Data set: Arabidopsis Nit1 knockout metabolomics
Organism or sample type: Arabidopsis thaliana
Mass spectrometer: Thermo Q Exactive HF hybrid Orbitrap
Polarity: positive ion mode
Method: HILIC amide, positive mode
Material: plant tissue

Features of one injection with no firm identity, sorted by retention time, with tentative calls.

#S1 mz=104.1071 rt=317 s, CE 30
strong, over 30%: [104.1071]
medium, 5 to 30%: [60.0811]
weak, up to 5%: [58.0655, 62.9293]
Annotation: [M]+ of C5H14NO; a weak lead is Choline, C[N+](C)(C)CCO or something close to it.
Chance of each structure for C5H14NO [M]+: 47% Choline, C[N+](C)(C)CCO; 53% none of these
Fragment ions: 58.0655 C3H8N+ (loss of C2H6O); 60.0811 C3H10N+ (loss of C2H4O); 104.1071 C5H14NO+ precursor

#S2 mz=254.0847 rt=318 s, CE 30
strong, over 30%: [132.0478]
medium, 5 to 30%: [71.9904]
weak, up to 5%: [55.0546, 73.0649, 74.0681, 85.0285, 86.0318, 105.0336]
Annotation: C12H16NO3S+; most likely C12H15NO3S as [M+H]+. No structure assigned.
Fragment ions: 71.9904 C2H2NS+ (loss of C10H14O3); 85.0285 C4H5O2+ (loss of C8H11NOS); 105.0336 C7H5O+ (loss of C5H11NO2S); 132.0478 C5H10NOS+ (loss of C7H6O2)

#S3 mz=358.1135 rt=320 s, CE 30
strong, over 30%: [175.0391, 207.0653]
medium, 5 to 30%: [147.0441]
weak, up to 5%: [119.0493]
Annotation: [M+NH4]+ of C15H16O9; best candidate, uncertain: Sinapoyl malate, COc1cc(C=CC(=O)OC(CC(=O)O)C(=O)O)cc(OC)c1O.
Chance of each structure for C15H16O9 [M+NH4]+: 55% Sinapoyl malate, COc1cc(C=CC(=O)OC(CC(=O)O)C(=O)O)cc(OC)c1O; 45% none of these
Fragment ions: 119.0493 C8H7O+; 147.0441 C9H7O2+; 175.0391 C10H7O3+ (loss of C5H13NO6); 207.0653 C11H11O4+ (loss of C4H9NO5)

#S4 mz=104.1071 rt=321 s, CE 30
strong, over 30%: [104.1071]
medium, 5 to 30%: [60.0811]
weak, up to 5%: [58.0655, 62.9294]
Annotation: [M]+ of C5H14NO; a weak lead is Choline, C[N+](C)(C)CCO or something close to it.
Chance of each structure for C5H14NO [M]+: 46% Choline, C[N+](C)(C)CCO; 54% none of these
Fragment ions: 58.0655 C3H8N+ (loss of C2H6O); 60.0811 C3H10N+ (loss of C2H4O); 104.1071 C5H14NO+ precursor

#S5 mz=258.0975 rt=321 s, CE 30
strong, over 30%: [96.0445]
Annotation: Ion formula probably C11H16NO6+. A better scan would help confirm this.
Fragment ions: 96.0445 C5H6NO+ (loss of C6H10O5)

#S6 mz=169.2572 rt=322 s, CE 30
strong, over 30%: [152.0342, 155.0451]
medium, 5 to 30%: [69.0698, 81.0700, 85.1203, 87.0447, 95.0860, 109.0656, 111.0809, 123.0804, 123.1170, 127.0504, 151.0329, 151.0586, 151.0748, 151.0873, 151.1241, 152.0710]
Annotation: No confident formula. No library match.

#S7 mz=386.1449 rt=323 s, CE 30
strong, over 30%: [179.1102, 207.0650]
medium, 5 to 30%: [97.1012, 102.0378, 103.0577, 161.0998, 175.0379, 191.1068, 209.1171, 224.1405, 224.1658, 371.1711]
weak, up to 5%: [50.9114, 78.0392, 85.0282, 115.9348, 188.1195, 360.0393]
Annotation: Ion formula probably C17H24NO9+. A better scan would help confirm this.

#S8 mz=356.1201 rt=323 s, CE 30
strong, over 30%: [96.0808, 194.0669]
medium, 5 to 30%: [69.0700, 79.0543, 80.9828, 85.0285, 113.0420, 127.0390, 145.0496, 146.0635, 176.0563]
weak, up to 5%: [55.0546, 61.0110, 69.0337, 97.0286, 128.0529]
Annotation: [M+H]+ of C13H25NO6S2, probably 5-Methylthiopentyldesulfoglucosinolate, CSCCCCCC(=NO)SC1OC(CO)C(O)C(O)C1O.
Chance of each structure for C13H25NO6S2 [M+H]+: 70% 5-Methylthiopentyldesulfoglucosinolate, CSCCCCCC(=NO)SC1OC(CO)C(O)C(O)C1O; 4% C[S+]([O-])CCCCCC(=N)SC1OC(CO)C(O)C(O)C1O; 26% none of these
Fragment ions: 69.0700 C5H9+; 79.0543 C6H7+; 85.0285 C4H5O2+; 96.0808 C6H10N+; 97.0286 C5H5O2+; 113.0420 C6H9S+; 127.0390 C6H7O3+; 145.0496 C6H9O4+; 146.0635 C6H12NOS+; 176.0563 C7H14NS2+ (loss of C6H12O6); 194.0669 C7H16NOS2+ (piece *SC(CCCCCSC)=NO)

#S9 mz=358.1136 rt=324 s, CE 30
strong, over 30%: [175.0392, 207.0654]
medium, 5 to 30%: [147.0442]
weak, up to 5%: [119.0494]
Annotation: [M+NH4]+ of C15H16O9; best candidate, uncertain: Sinapoyl malate, COc1cc(C=CC(=O)OC(CC(=O)O)C(=O)O)cc(OC)c1O.
Chance of each structure for C15H16O9 [M+NH4]+: 55% Sinapoyl malate, COc1cc(C=CC(=O)OC(CC(=O)O)C(=O)O)cc(OC)c1O; 45% none of these
Fragment ions: 147.0442 C9H7O2+; 175.0392 C10H7O3+ (loss of C5H13NO6); 207.0654 C11H11O4+ (loss of C4H9NO5)

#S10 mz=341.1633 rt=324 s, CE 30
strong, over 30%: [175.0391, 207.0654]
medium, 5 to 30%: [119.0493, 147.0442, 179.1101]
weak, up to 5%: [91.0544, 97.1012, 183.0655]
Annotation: Tentative formulas, best first: C16H26N2O4P+, score 0.10. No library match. The spectrum may be mixed.

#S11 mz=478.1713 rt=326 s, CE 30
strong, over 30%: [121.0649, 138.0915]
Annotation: Ion formula probably C23H28NO10+.
Fragment ions: 121.0649 C8H9O+; 138.0915 C8H12NO+

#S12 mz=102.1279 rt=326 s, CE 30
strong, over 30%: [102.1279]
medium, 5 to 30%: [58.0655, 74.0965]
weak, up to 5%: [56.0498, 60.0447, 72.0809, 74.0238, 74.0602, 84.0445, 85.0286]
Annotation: C6H16N+; most likely C6H15N as [M+H]+. No structure assigned.
Chance of each structure for C6H15N [M+H]+: 42% Triethylamine, CCN(CC)CC; 58% none of these
Fragment ions: 58.0655 C3H8N+ (loss of C3H8); 72.0809 C4H10N+ (loss of C2H6); 74.0965 C4H12N+ (loss of C2H4); 102.1279 C6H16N+ precursor

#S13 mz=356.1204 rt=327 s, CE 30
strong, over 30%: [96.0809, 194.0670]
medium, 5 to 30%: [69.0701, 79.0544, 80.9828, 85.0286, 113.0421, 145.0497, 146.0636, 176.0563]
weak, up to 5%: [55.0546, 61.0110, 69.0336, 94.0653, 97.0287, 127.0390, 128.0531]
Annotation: [M+H]+ of C13H25NO6S2, probably 5-Methylthiopentyldesulfoglucosinolate, CSCCCCCC(=NO)SC1OC(CO)C(O)C(O)C1O.
Chance of each structure for C13H25NO6S2 [M+H]+: 70% 5-Methylthiopentyldesulfoglucosinolate, CSCCCCCC(=NO)SC1OC(CO)C(O)C(O)C1O; 4% C[S+]([O-])CCCCCC(=N)SC1OC(CO)C(O)C(O)C1O; 26% none of these
Fragment ions: 55.0546 C4H7+; 69.0701 C5H9+; 79.0544 C6H7+; 85.0286 C4H5O2+; 96.0809 C6H10N+; 97.0287 C5H5O2+; 113.0421 C6H9S+; 127.0390 C6H7O3+; 145.0497 C6H9O4+; 146.0636 C6H12NOS+; 176.0563 C7H14NS2+ (loss of C6H12O6); 194.0670 C7H16NOS2+ (piece *SC(CCCCCSC)=NO)

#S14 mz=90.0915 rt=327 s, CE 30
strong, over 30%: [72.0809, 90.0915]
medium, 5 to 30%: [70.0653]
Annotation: [M+H]+ of C4H11NO, probably Dimethylethanolamine, CN(C)CCO.
Chance of each structure for C4H11NO [M+H]+: 77% Dimethylethanolamine, CN(C)CCO; 23% none of these
Fragment ions: 72.0809 C4H10N+ (loss of H2O); 90.0915 C4H12NO+ precursor

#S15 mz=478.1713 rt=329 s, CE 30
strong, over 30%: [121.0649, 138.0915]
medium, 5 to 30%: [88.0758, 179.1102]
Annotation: Ion formula probably C23H28NO10+.
Fragment ions: 88.0758 C4H10NO+; 121.0649 C8H9O+; 138.0915 C8H12NO+
